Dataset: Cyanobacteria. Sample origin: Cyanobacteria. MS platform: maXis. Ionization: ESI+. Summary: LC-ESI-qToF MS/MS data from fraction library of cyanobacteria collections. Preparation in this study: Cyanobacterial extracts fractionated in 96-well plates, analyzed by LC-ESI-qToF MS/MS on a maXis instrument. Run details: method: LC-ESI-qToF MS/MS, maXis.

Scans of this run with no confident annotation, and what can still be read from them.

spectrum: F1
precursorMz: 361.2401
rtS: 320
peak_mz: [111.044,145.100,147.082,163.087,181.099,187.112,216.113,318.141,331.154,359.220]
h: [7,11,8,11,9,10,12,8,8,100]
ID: Best ion formula, uncertain: C22H33O4+. This scan alone may not settle the call.

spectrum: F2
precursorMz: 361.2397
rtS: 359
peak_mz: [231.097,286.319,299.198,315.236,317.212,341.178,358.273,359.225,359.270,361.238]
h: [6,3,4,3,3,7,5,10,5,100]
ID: Best ion formula, uncertain: C22H33O4+. This scan alone may not settle the call.

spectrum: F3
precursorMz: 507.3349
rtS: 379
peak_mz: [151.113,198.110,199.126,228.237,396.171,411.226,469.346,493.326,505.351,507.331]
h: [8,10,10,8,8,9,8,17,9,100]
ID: Best ion formula, uncertain: C29H47O7+. This scan alone may not settle the call.

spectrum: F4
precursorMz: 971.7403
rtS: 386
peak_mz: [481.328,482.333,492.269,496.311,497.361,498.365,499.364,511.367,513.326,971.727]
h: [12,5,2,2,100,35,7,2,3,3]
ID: Best ion formula, uncertain: C60H100NaO8+. This scan alone may not settle the call. Confidence 0.77.

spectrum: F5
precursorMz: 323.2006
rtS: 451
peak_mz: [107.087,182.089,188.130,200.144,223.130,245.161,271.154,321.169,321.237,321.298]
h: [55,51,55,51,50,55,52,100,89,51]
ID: Best ion formula, uncertain: C20H28NaO2+. This ion alone may not settle the call.

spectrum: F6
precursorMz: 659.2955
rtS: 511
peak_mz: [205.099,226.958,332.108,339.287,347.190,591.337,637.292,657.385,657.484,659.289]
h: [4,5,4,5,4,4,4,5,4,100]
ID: Best ion formula, uncertain: C33H50NaO8P2+. This ion alone may not settle the call.

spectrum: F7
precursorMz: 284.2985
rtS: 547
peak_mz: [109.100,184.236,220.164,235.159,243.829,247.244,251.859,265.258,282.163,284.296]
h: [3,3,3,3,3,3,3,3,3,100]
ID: Best ion formula, uncertain: C18H38NO+. This scan alone may not settle the call.

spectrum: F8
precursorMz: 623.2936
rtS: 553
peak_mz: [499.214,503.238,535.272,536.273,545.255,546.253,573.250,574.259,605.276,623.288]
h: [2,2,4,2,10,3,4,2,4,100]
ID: Best ion formula, uncertain: C36H39N4O6+. This scan alone may not settle the call. Confidence 0.73.
Annotated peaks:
  499.214 C31H31O6+
  535.272 C33H35N4O3+ (loss of C3H4O3)
  545.255 C34H33N4O3+ (loss of C2H6O3)
  573.250 C35H33N4O4+ (loss of CH6O2)
  605.276 C36H37N4O5+ (loss of H2O)
  623.288 C36H39N4O6+ (precursor)
